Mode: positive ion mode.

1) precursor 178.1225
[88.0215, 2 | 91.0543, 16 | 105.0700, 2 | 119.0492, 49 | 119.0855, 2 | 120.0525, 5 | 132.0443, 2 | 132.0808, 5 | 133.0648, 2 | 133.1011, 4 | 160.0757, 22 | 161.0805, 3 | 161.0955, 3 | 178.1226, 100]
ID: C11H16NO+; most likely C11H16NO as [M]+. No structure assigned. Eluted at 242 s.
Ranked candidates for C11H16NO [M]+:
0.18 (2-formylphenyl)methyl-trimethylazanium, C[N+](C)(C)Cc1ccccc1C=O
0.05 (3-formylphenyl)methyl-trimethylazanium, C[N+](C)(C)Cc1cccc(C=O)c1
0.03 trimethyl(phenacyl)azanium, C[N+](C)(C)CC(=O)c1ccccc1
0.74 not listed
Annotated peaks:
178.1226: precursor
161.0955: C11H13O+ (NH3 lost)
133.1011: C10H13+ (CH3NO lost)
133.0648: C9H9O+ (C2H7N lost)
132.0808: C9H10N+ (C2H6O lost)
119.0492: C8H7O+ (C3H9N lost)
105.0700: C8H9+ (C3H7NO lost)
91.0543: C7H7+ (C4H9NO lost)

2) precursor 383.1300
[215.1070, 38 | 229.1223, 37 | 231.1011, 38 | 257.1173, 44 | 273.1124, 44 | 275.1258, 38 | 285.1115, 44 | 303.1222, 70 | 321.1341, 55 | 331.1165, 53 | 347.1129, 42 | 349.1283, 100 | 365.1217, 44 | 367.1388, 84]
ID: Likely metal adduct ion. Eluted at 242 s.

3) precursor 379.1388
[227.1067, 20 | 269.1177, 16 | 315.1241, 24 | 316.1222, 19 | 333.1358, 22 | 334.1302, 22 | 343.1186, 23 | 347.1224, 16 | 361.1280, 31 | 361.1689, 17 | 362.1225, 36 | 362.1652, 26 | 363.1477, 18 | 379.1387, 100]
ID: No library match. No confident formula. Losses from the precursor: H2O to 361.1280, 2 H2O to 343.1186, CH2O2 + H2O to 315.1241. Eluted at 242 s.

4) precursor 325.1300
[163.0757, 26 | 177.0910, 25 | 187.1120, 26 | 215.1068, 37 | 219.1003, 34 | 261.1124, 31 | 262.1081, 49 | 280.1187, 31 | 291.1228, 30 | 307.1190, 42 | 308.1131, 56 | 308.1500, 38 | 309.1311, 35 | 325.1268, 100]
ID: Likely calcium adduct ion: CaC13H23N3O4+. Eluted at 243 s.

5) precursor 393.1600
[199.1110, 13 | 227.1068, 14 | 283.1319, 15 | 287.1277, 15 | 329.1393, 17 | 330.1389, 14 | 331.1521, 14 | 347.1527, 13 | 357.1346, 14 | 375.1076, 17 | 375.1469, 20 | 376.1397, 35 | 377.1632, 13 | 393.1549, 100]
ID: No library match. No confident formula. Eluted at 244 s.

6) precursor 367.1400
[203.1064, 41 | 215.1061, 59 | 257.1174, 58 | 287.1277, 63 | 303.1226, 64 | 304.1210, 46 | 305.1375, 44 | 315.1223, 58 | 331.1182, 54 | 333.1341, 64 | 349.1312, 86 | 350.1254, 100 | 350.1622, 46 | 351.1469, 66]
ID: Likely metal adduct ion. Eluted at 245 s.

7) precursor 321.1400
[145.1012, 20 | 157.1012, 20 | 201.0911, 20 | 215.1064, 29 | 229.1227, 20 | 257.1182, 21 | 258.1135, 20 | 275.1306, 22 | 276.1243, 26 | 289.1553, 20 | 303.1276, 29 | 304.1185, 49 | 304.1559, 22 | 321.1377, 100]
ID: Likely metal adduct ion. Eluted at 245 s.

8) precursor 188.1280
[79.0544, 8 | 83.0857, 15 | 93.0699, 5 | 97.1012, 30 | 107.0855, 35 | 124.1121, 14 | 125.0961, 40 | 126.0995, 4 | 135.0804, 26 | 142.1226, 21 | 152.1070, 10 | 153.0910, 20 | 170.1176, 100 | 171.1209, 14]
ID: Tentatively 9-amino-9-oxononanoic acid, NC(=O)CCCCCCCC(=O)O (C9H17NO3, [M+H]+). Class: Fatty Acyls. Eluted at 246 s.
Ranked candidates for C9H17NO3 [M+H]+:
0.53 9-amino-9-oxononanoic acid, NC(=O)CCCCCCCC(=O)O
0.07 8-amino-7-oxononanoic acid, CC(N)C(=O)CCCCCC(=O)O
0.05 8-amino-2-methyl-8-oxooctanoic acid, CC(CCCCCC(N)=O)C(=O)O
0.35 not listed
Annotated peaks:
170.1176: C9H16NO2+ (H2O lost)
153.0910: C9H13O2+ (H2O + NH3 lost)
152.1070: C9H14NO+ (2 H2O lost)
142.1226: C8H16NO+ (CH2O2 lost)
135.0804: C9H11O+ (2 H2O + NH3 lost)
125.0961: C8H13O+ (CH5NO2 lost)
124.1121: C8H14N+ (CH2O2 + H2O lost)
107.0855: C8H11+ (CH7NO3 lost)
97.1012: C7H13+ (C2H5NO3 lost)
93.0699: C7H9+ (C2H9NO3 lost)
83.0857: C6H11+ (C3H7NO3 lost)
79.0544: C6H7+ (C3H11NO3 lost)

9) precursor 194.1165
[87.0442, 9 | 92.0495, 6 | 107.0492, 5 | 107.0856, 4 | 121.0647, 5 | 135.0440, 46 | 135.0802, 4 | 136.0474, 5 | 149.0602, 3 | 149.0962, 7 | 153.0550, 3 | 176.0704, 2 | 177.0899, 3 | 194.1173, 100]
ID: C11H16NO2+; most likely C11H15NO2 as [M+H]+. No structure assigned. Eluted at 246 s.
Annotated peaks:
194.1173: precursor
177.0899: C11H13O2+ (NH3 lost)
149.0962: C10H13O+ (CH3NO lost)
149.0602: C9H9O2+ (C2H7N lost)
135.0802: C9H11O+ (C2H5NO lost)
135.0440: C8H7O2+ (C3H9N lost)
121.0647: C8H9O+ (C3H7NO lost)
107.0856: C8H11+ (C3H5NO2 lost)
107.0492: C7H7O+ (C4H9NO lost)
92.0495: C6H6N+ (C5H10O2 lost)
87.0442: C4H7O2+ (C7H9N lost)

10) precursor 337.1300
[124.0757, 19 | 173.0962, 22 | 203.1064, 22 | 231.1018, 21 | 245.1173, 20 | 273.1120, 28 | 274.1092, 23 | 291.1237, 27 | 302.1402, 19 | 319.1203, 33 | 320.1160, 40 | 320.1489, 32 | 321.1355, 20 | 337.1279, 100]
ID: Likely calcium adduct ion: CaC14H23N3O4+. Eluted at 247 s.

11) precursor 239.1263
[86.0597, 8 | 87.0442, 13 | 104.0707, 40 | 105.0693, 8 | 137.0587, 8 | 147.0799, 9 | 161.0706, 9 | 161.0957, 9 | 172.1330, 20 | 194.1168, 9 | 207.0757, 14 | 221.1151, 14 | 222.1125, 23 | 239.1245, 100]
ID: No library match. No confident formula. Losses from the precursor: H2O to 221.1151. Low-mass fragments fit 105.0693 C8H9+, 104.0707 C4H10NO2+, 87.0442 C4H7O2+, 86.0597 C4H8NO+. Eluted at 247 s.

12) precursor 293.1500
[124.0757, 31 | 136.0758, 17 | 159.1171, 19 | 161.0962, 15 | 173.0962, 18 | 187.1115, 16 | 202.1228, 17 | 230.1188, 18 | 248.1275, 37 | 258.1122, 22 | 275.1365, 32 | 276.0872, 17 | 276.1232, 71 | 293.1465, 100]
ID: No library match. No confident formula. Losses from the precursor: NH3 to 276.1232, H2O + NH3 to 258.1122, CH3NO to 248.1275. Low-mass fragments fit 159.1171 C12H15+. Eluted at 248 s.

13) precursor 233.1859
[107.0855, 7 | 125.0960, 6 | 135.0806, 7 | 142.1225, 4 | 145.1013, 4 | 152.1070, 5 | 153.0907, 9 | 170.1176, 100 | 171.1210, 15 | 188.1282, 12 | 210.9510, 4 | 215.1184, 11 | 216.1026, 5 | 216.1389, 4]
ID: C11H25N2O3+; most likely C11H21NO3 as [M+NH4]+. No structure assigned. Eluted at 248 s.
Ranked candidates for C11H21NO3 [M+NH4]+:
0.41 ethyl 9-amino-9-oxononanoate, CCOC(=O)CCCCCCCC(N)=O
0.03 CN(C)C(=O)CCCCCCCC(=O)O (in silico)
0.56 not listed
Annotated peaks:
188.1282: C9H18NO3+ (C2H7N lost)
170.1176: C9H16NO2+ (C2H9NO lost)
152.1070: C9H14NO+ (C2H11NO2 lost)
125.0960: C8H13O+ (C3H12N2O2 lost)
107.0855: C8H11+ (C3H14N2O3 lost)

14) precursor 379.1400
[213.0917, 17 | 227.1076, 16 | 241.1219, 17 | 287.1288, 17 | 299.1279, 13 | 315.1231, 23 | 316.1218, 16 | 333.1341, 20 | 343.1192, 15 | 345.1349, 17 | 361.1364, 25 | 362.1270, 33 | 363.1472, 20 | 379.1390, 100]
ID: C19H23O8+; most likely C19H22O8 as [M+H]+. No structure assigned. A better scan would help confirm this. Eluted at 248 s.
Annotated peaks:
379.1390: precursor
343.1192: C19H19O6+ (2 H2O lost)
333.1341: C18H21O6+ (CH2O2 lost)
315.1231: C18H19O5+ (CH2O2 + H2O lost)
299.1279: C18H19O4+ (CH4O4 lost)
287.1288: C17H19O4+ (C2H4O4 lost)
241.1219: C16H17O2+ (C3H6O6 lost)
227.1076: C15H15O2+ (C4H8O6 lost)
213.0917: C14H13O2+ (C5H10O6 lost)

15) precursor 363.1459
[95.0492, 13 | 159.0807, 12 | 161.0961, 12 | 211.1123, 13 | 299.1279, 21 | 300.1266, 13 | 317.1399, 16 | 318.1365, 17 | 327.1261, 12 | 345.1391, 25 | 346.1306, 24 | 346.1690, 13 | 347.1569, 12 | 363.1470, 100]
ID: C19H23O7+; most likely C19H22O7 as [M+H]+. No structure assigned. Eluted at 249 s.
Annotated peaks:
363.1470: precursor
317.1399: C18H21O5+ (CH2O2 lost)
299.1279: C18H19O4+ (CH2O2 + H2O lost)
211.1123: C15H15O+ (C4H8O6 lost)
161.0961: C11H13O+
159.0807: C11H11O+
95.0492: C6H7O+

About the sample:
Source given for the study: environmental samples
MS platform: Q Exactive
Preparation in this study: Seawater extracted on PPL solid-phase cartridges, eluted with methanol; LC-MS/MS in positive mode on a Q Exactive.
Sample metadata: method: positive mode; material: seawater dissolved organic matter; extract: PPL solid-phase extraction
Study: Marine DOM Hawaii K-Bay Survey
Tags: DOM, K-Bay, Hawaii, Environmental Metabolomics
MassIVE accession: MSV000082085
